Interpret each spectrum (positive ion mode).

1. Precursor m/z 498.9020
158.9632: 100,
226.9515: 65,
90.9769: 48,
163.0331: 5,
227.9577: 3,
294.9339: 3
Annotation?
Probably not a sample metabolite as such: salt cluster ion, C7H3O10F6Na6+. (p = 0.96). Observed at 688 s.

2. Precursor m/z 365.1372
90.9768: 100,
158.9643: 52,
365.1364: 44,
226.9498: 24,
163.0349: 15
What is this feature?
Tentative composition C20H22NaO5+. A better scan would help confirm this. Much of the strong signal is not assigned to this ion. Observed at 625 s.

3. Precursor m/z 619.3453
315.1677: 100,
202.0832: 60,
327.1679: 35,
313.1523: 34,
619.3488: 27 [precursor],
316.1696: 19,
325.1531: 17,
617.3332: 15,
148.0734: 12 [C7H11NNaO+],
540.0058: 11,
203.0873: 9,
314.1553: 7,
180.1034: 7,
328.1705: 5
Identity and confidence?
[M+Na]+ of C33H48N4O6; best candidate, uncertain: Stercobilinogen, CCC1C(=O)NC(Cc2[nH]c(Cc3[nH]c(CC4NC(=O)C(C)C4CC)c(C)c3CCC(=O)O)c(CCC(=O)O)c2C)C1C. Likely class: Tetrapyrroles and derivatives. (p = 0.69). Observed at 323 s.
Chance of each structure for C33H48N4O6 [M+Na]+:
- Stercobilinogen, CCC1C(=O)NC(Cc2[nH]c(Cc3[nH]c(CC4NC(=O)C(C)C4CC)c(C)c3CCC(=O)O)c(CCC(=O)O)c2C)C1C, p=0.69
- something else, p=0.31

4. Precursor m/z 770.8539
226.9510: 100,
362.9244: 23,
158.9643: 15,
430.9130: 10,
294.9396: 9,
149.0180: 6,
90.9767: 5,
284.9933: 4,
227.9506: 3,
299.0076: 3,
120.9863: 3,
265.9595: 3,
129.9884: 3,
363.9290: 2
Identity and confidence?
Probably not a sample metabolite as such: salt cluster ion, C11H7O18F6Na10+. A better scan would help confirm this. (p = 0.71). Observed at 713 s.

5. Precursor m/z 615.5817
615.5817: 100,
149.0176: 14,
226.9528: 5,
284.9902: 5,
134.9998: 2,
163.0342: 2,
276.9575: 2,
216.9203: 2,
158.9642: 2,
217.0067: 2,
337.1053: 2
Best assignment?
Likely inorganic or metal-containing ion. A better scan would help confirm this. (p = 0.73). Observed at 704 s.

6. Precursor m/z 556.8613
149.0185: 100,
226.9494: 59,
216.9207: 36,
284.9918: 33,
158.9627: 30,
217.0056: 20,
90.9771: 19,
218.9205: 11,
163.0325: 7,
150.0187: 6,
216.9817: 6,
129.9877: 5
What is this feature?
Likely inorganic or metal-containing ion. (p = 0.80). Observed at 646 s.

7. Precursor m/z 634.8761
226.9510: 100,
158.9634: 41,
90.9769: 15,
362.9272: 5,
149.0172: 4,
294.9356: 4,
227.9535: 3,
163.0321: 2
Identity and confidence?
Likely inorganic or metal-containing ion. (p = 0.80). Observed at 691 s.

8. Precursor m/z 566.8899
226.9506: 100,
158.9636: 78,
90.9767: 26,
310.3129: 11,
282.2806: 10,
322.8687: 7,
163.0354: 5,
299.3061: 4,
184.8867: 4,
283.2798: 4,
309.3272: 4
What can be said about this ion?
Probably not a sample metabolite as such: salt cluster ion, C8O8F12Na5+. (p = 0.82). Observed at 596 s.

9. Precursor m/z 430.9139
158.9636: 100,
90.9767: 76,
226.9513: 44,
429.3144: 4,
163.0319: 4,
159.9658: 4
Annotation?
Probably not a sample metabolite as such: salt cluster ion, C6H6O12Na7+. (p = 0.84). Observed at 650 s.

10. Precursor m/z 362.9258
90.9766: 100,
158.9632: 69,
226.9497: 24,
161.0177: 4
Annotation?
Likely inorganic or metal-containing ion. (p = 0.80). Observed at 719 s.

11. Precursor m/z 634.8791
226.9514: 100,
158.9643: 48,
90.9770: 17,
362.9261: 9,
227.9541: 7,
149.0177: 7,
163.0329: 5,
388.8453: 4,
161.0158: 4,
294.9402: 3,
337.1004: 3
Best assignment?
Likely inorganic or metal-containing ion. (p = 0.80). Observed at 629 s.

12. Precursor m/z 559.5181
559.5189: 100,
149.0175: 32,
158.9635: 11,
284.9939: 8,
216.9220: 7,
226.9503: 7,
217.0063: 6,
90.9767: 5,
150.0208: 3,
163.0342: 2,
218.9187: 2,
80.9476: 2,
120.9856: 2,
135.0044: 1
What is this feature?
Likely inorganic or metal-containing ion. A better scan would help confirm this. (p = 0.66). Observed at 681 s.

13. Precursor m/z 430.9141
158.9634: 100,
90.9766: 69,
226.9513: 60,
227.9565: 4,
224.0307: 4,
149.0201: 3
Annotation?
Probably not a sample metabolite as such: salt cluster ion, C6H6O12Na7+. (p = 0.84). Observed at 714 s.

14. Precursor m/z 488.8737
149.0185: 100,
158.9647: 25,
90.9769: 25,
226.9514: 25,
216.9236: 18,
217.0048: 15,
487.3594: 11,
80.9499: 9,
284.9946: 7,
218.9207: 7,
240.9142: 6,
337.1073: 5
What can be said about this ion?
Likely inorganic or metal-containing ion. A better scan would help confirm this. (p = 0.78). Observed at 609 s.

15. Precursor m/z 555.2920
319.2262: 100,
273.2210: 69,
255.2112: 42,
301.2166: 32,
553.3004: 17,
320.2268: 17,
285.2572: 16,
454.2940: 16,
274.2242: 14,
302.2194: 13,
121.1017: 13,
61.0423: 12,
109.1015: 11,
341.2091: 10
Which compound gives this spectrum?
Low-mass fragments fit 121.1017 C9H13+, 109.1015 C8H13+. Observed at 301 s.

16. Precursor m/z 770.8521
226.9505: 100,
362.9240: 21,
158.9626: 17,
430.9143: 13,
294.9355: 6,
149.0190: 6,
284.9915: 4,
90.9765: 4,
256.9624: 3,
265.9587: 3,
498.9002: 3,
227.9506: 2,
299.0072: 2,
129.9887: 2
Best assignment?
Probably not a sample metabolite as such: salt cluster ion, C11H7O18F6Na10+. A better scan would help confirm this. (p = 0.83). Observed at 715 s.

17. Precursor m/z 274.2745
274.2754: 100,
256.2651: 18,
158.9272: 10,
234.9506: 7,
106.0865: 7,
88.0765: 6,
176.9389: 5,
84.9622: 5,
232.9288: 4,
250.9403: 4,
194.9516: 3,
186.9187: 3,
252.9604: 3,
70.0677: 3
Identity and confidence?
Composition C16H36NO2+; not identified further. Observed at 316 s.

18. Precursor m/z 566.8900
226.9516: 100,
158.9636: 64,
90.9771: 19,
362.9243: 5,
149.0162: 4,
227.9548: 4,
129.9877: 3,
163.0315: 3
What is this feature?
Likely inorganic or metal-containing ion. (p = 0.80). Observed at 630 s.

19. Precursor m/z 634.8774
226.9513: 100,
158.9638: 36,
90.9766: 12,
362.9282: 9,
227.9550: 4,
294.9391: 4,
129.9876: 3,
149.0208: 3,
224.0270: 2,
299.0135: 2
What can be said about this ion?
Likely inorganic or metal-containing ion. (p = 0.80). Observed at 660 s.

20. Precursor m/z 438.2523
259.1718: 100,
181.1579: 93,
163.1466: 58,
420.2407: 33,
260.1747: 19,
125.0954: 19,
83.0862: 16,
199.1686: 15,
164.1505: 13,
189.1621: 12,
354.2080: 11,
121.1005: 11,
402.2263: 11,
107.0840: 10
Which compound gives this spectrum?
Mass differences fit H2O to 420.2407. Low-mass fragments fit 121.1005 C9H13+, 83.0862 C6H11+. Formula candidates: C26H33FN3O2+ (score 0.11, explains 96%). Observed at 290 s.

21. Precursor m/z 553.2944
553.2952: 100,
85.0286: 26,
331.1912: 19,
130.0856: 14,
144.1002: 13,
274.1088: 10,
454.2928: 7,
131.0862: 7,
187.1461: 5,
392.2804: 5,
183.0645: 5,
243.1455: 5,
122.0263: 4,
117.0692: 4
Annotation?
Low-mass fragments fit 117.0692 C9H9+, 85.0286 C4H5O2+. Observed at 296 s.

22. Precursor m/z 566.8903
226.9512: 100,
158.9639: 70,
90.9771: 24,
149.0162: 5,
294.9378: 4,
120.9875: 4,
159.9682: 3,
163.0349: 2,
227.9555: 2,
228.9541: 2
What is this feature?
Likely inorganic or metal-containing ion. (p = 0.80). Observed at 661 s.

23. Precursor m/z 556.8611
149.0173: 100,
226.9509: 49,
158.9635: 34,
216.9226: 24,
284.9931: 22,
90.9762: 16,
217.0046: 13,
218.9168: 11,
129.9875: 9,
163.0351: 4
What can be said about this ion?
Likely inorganic or metal-containing ion. (p = 0.80). Observed at 677 s.

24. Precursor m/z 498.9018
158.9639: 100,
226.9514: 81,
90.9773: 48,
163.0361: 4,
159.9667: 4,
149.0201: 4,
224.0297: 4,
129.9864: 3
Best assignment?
Probably not a sample metabolite as such: salt cluster ion, C7H3O10F6Na6+. (p = 0.96). Observed at 657 s.

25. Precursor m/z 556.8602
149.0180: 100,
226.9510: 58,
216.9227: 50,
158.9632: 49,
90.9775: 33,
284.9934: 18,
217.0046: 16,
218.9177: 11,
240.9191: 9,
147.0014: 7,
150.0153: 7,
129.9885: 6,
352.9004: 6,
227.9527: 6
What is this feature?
Likely inorganic or metal-containing ion. (p = 0.80). Observed at 636 s.

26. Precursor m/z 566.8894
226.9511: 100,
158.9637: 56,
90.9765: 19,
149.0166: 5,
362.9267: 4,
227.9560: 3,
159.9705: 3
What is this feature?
Likely inorganic or metal-containing ion. (p = 0.80). Observed at 691 s.

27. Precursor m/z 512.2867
319.2274: 100 [C20H31O3+],
255.2103: 41 [C19H27+],
273.2216: 40 [C19H29O+],
301.2160: 35 [C20H29O2+],
320.2313: 24,
121.1005: 14 [C9H13+],
256.2130: 9,
274.2257: 9,
147.1166: 7 [C11H15+],
159.0279: 6 [C6H7O5+],
135.1164: 6 [C10H15+],
133.0999: 6 [C10H13+],
149.1333: 6 [C11H17+],
283.2047: 5 [C20H27O+]
What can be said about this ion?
Likely formula C26H38O9 ([M+NH4]+, ion C26H42NO9+). (p = 0.89). Observed at 301 s.

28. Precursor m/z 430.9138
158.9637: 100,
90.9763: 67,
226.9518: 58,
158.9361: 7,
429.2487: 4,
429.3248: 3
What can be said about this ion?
Probably not a sample metabolite as such: salt cluster ion, C6H6O12Na7+. (p = 0.84). Observed at 684 s.

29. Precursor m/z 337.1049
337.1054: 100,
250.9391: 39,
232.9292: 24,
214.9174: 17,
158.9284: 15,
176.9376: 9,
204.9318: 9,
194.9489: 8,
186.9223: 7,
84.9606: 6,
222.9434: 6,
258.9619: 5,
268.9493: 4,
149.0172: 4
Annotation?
Tentative composition C18H18NaO5+. A better scan would help confirm this. Observed at 360 s.

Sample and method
Species: Homo sapiens
Instrument: impact
Study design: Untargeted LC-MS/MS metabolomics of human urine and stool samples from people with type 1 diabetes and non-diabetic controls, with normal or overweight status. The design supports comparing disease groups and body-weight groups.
Run details: material: Urine; clinical group: type 1 diabetes; method: C18 RP-UHPLC, positive mode, Bruker Maxis Impact
Title: SEED - Disease-associated microbial species, for disease diagnosis and preventionof Type I diabetes
Repository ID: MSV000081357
